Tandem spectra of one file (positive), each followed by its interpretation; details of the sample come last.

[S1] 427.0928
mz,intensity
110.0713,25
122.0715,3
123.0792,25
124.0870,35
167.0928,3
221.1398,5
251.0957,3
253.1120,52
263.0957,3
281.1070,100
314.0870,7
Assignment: Small ions: 124.0870 C6H10N3+, 110.0713 C5H8N3+. Commonly read as 110.0713 (histidine immonium), though other structures fit. Ranked ion formulas (unconfirmed): C16H19N4O8S+ 0.10. Retention 461 s.

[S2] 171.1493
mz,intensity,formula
72.0442,18,C3H6NO+ (loss of C6H13N)
83.0853,6,C6H11+ (loss of C3H8N2O)
89.0708,41,C3H9N2O+ (loss of C6H10)
113.0229,1,
143.0857,3,
156.0935,3,
171.1493,100,precursor
Assignment: C9H19N2O+; most likely C9H18N2O as [M+H]+. No structure assigned. Retention 463 s.
Chance of each structure for C9H18N2O [M+H]+: 3-Cyclohexyl-1,1-dimethylurea, CN(C)C(=O)NC1CCCCC1 (28%); other (72%)

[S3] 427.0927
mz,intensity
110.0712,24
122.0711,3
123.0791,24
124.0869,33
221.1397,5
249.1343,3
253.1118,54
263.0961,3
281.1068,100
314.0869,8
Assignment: Small ions: 124.0869 C6H10N3+, 110.0712 C5H8N3+. Commonly read as 110.0712 (histidine immonium), though other structures fit. Retention 466 s.

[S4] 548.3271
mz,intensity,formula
59.0490,12,C3H7O+
87.0438,6,C4H7O2+
89.0595,31,C4H9O2+ (*CCOCCO)
103.0389,10,C4H7O3+
103.0753,7,C5H11O2+
107.0703,3,
117.0546,100,C5H9O3+
122.0711,4,
133.0860,19,C6H13O3+ (*CCOCCOCCO)
161.0808,5,C7H13O4+
Assignment: Likely COC(=O)COCCOCCOCCOCCOCCOCCOCCOCCOCCOCCO (C23H46O13, [M+NH4]+). Class: Carboxylic acids and derivatives. Retention 467 s.
Chance of each structure for C23H46O13 [M+NH4]+: COC(=O)COCCOCCOCCOCCOCCOCCOCCOCCOCCOCCO (71%); O=C(O)CCOCCOCCOCCOCCOCCOCCOCCOCCOCCOCCO (4%); other (25%)

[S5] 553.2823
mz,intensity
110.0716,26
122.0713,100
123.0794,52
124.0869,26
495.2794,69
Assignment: Ion formula C23H46NaO13+; adduct and structure open. This ion alone may not settle the call. Retention 467 s.

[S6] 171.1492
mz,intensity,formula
72.0442,19,C3H6NO+ (loss of C6H13N)
83.0853,6,C6H11+ (loss of C3H8N2O)
89.0707,40,C3H9N2O+ (loss of C6H10)
113.0230,2,
143.0856,3,
143.1261,2,
156.0934,3,
171.1492,100,precursor
Assignment: C9H19N2O+; most likely C9H18N2O as [M+H]+. No structure assigned. Retention 469 s.
Chance of each structure for C9H18N2O [M+H]+: 3-Cyclohexyl-1,1-dimethylurea, CN(C)C(=O)NC1CCCCC1 (28%); other (72%)

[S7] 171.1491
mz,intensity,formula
72.0443,19,C3H6NO+ (loss of C6H13N)
83.0854,6,C6H11+ (loss of C3H8N2O)
89.0708,41,C3H9N2O+ (loss of C6H10)
113.0233,2,
143.0857,3,
143.1264,2,
156.0936,4,
171.1494,100,precursor
Assignment: C9H19N2O+; most likely C9H18N2O as [M+H]+. No structure assigned. Retention 470 s.
Chance of each structure for C9H18N2O [M+H]+: 3-Cyclohexyl-1,1-dimethylurea, CN(C)C(=O)NC1CCCCC1 (27%); other (73%)

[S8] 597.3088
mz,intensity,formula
109.0643,28,C7H9O+
110.0711,26,
122.0711,100,
123.0795,33,C8H11O+
124.0872,28,
236.1659,38,
281.1076,39,
291.1219,29,C16H19O5+
Assignment: [M+Na]+ of C25H50O14; best candidate, uncertain: COC(=O)COCCOCCOCCOCCOCCOCCOCCOCCOCCOCCOCCO. Class: Carboxylic acids and derivatives. This ion alone may not settle the call. Retention 471 s.

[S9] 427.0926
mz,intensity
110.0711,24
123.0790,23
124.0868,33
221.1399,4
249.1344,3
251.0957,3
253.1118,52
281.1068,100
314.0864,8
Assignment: Small ions: 124.0868 C6H10N3+, 110.0711 C5H8N3+. Commonly read as 110.0711 (histidine immonium), though other structures fit. Ranked ion formulas (unconfirmed): C16H19N4O8S+ 0.14. Retention 473 s.

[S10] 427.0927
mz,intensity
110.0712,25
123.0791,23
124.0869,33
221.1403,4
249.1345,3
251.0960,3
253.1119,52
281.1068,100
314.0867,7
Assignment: Small ions: 124.0869 C6H10N3+, 110.0712 C5H8N3+. Commonly read as 110.0712 (histidine immonium), though other structures fit. Ranked ion formulas (unconfirmed): C16H19N4O8S+ 0.13. Retention 475 s.

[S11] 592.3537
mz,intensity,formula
59.0490,11,C3H7O+
87.0439,7,C4H7O2+
89.0596,33,C4H9O2+ (*CCOCCO)
103.0386,4,
107.0702,4,
117.0546,100,C5H9O3+
122.0712,4,
133.0860,18,C6H13O3+ (*CCOCCOCCO)
140.1072,6,
161.0806,5,C7H13O4+
166.1226,3,
Assignment: Likely COC(=O)COCCOCCOCCOCCOCCOCCOCCOCCOCCOCCOCCO (C25H50O14, [M+NH4]+). Class: Carboxylic acids and derivatives. Retention 476 s.
Chance of each structure for C25H50O14 [M+NH4]+: COC(=O)COCCOCCOCCOCCOCCOCCOCCOCCOCCOCCOCCO (72%); other (28%)

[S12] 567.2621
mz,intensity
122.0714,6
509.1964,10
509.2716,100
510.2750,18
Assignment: Ion formula C23H44NaO14+; adduct and structure open. This ion alone may not settle the call. Retention 477 s.

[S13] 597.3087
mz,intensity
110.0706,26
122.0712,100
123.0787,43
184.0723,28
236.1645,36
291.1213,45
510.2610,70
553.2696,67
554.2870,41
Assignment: Ion formula C25H50NaO14+; adduct and structure open. This ion alone may not settle the call. Retention 479 s.

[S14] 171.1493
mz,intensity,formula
72.0442,18,C3H6NO+ (loss of C6H13N)
83.0854,5,C6H11+ (loss of C3H8N2O)
89.0708,39,C3H9N2O+ (loss of C6H10)
113.0233,2,
143.0857,1,
156.0937,1,
171.1493,100,precursor
Assignment: C9H19N2O+; most likely C9H18N2O as [M+H]+. No structure assigned. Retention 480 s.
Chance of each structure for C9H18N2O [M+H]+: 3-Cyclohexyl-1,1-dimethylurea, CN(C)C(=O)NC1CCCCC1 (28%); other (72%)

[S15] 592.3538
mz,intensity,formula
59.0489,11,C3H7O+
87.0438,6,C4H7O2+
89.0595,31,C4H9O2+ (*CCOCCO)
107.0702,3,
117.0545,100,C5H9O3+
118.0579,6,
133.0858,16,C6H13O3+ (*CCOCCOCCO)
140.1072,3,
161.0810,5,C7H13O4+
Assignment: Likely COC(=O)COCCOCCOCCOCCOCCOCCOCCOCCOCCOCCOCCO (C25H50O14, [M+NH4]+). Class: Carboxylic acids and derivatives. Retention 484 s.
Chance of each structure for C25H50O14 [M+NH4]+: COC(=O)COCCOCCOCCOCCOCCOCCOCCOCCOCCOCCOCCO (73%); other (27%)

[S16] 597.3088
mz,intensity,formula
122.0711,100,
123.0793,42,
539.3068,58,C25H47O12+ (loss of H3NaO2)
Assignment: [M+Na]+ of C25H50O14; best candidate, uncertain: COC(=O)COCCOCCOCCOCCOCCOCCOCCOCCOCCOCCOCCO. Class: Carboxylic acids and derivatives. This ion alone may not settle the call. Retention 485 s.

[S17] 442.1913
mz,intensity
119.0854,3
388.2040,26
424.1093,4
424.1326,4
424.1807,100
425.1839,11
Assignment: Losses from the precursor: H2O to 424.1807. Ranked ion formulas (unconfirmed): C23H34Cl2NO3+ 0.18. Retention 488 s.

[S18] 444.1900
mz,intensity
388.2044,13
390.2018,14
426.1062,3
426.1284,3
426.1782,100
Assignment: Ranked ion formulas (unconfirmed): C16H37ClNNaO7P+ 0.46. Retention 491 s.

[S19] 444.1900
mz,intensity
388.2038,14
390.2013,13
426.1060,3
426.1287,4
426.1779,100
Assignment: Ranked ion formulas (unconfirmed): C16H37ClNNaO7P+ 0.47. Retention 492 s.

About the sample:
Source given for the study: environmental samples
Mass spectrometer: Q Exactive
Preparation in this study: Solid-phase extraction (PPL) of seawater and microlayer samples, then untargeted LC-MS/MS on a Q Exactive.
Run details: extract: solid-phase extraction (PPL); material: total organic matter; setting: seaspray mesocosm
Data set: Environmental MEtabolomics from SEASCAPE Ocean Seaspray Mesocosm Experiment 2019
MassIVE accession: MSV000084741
